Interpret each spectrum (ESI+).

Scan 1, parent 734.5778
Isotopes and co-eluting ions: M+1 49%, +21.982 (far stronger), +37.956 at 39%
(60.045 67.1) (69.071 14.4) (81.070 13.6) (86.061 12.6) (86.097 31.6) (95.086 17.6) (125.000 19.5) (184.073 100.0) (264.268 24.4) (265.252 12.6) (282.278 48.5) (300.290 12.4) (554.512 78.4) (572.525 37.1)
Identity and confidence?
Losses from the precursor: C6H10O5 to 572.525. Small ions: 95.086 C7H11+, 86.097 C5H12N+, 86.061 C4H8NO+, 81.070 C6H9+, 69.071 C5H9+, 60.045 C2H6NO+. Formula: undetermined. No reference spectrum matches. Elutes at 5.8 min. Energy setting: 40.

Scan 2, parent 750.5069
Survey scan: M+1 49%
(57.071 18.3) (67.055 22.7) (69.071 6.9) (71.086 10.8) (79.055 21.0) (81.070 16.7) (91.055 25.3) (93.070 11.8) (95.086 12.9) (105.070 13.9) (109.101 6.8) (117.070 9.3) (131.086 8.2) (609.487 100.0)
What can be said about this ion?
Composition C42H73NO8P+; not identified further. Class: Glycerophospholipids. Estimated probability 1.00. Elutes at 5.9 min. Energy setting: 40.
Peak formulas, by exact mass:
57.071 C4H9+
67.055 C5H7+
69.071 C5H9+
71.086 C5H11+
79.055 C6H7+
81.070 C6H9+
91.055 C7H7+
93.070 C7H9+
95.086 C7H11+
105.070 C8H9+
109.101 C8H13+
117.070 C9H9+
131.086 C10H11+

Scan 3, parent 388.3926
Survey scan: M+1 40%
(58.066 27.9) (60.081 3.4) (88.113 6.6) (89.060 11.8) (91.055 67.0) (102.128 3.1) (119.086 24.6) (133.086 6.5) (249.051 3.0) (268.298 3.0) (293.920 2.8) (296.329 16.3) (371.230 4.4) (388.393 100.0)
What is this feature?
Likely N-Benzyldimethylstearyl ammonium, CCCCCCCCCCCCCCCCCC[N+](C)(C)Cc1ccccc1 or a close isomer (C27H50N, [M]+). Class: Benzene and substituted derivatives. Estimated probability 0.80. Elutes at 6.0 min. Energy setting: 40.
Peak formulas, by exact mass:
58.066 C3H8N+
60.081 C3H10N+
88.113 C5H14N+
91.055 C7H7+
102.128 C6H16N+
119.086 C9H11+
388.393 C27H50N+ (precursor)
Possible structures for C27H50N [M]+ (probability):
N-Benzyldimethylstearyl ammonium, CCCCCCCCCCCCCCCCCC[N+](C)(C)Cc1ccccc1 0.80
hexadecyl-dimethyl-(1-phenylpropan-2-yl)azanium, CCCCCCCCCCCCCCCC[N+](C)(C)C(C)Cc1ccccc1 0.12
none of these 0.08

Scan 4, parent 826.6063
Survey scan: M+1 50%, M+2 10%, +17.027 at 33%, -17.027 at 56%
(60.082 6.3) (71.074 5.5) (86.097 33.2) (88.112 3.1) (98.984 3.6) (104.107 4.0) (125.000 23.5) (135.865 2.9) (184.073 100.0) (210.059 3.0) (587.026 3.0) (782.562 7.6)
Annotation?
Small ions: 86.097 C5H12N+, 60.082 C3H10N+. Formula: undetermined. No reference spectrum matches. Elutes at 6.0 min. Energy setting: 40.

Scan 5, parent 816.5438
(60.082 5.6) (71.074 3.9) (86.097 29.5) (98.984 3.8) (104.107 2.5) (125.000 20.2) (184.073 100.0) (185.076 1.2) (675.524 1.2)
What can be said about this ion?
Small ions: 86.097 C5H12N+, 60.082 C3H10N+. Formula: undetermined. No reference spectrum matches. The spectrum may be mixed. Elutes at 6.1 min. Energy setting: 40.

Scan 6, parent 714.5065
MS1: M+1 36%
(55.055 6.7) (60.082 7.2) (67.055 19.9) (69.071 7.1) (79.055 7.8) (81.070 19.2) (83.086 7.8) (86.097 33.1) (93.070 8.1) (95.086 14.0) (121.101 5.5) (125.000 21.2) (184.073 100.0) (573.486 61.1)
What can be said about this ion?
Best ion formula, uncertain: C39H73NO8P+. Estimated probability 0.82. Elutes at 6.2 min. Energy setting: 40.
Peak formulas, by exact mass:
55.055 C4H7+
60.082 C3H10N+
67.055 C5H7+
69.071 C5H9+
79.055 C6H7+
81.070 C6H9+
83.086 C6H11+
86.097 C5H12N+
93.070 C7H9+
95.086 C7H11+
121.101 C9H13+
125.000 C2H6O4P+
573.486 C37H65O4+

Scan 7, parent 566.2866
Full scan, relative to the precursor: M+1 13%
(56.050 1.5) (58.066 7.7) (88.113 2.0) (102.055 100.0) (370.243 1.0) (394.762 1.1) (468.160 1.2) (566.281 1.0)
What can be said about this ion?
Small ions: 102.055 C4H8NO2+, 58.066 C3H8N+. Formula candidates: C29H45NO8P+ 0.26. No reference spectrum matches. Elutes at 6.2 min. Energy setting: 40.

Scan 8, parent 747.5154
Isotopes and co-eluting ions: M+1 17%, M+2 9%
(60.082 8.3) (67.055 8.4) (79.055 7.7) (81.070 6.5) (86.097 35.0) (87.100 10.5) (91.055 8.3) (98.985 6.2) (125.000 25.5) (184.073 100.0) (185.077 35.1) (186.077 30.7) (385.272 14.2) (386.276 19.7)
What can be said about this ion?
Best ion formula, uncertain: C43H73NO7P+. Class: Glycerophospholipids. What was isolated is the M+1 isotope of that ion. Estimated probability 0.81. Elutes at 6.2 min. Energy setting: 40.

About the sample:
Species: Mus musculus
Acquired on: Thermo Q Exactive Plus Orbitrap
Sample metadata: treatment: transverse aortic constriction; material: heart; genotype: Fgf21 floxed control (wild type); method: positive ion mode, reversed phase C18; time: 2 weeks post-surgery; chromatography: Reversed phase; ACQUITY UPLC CSH C18 (100 x 2.1mm,1.7um)
Study: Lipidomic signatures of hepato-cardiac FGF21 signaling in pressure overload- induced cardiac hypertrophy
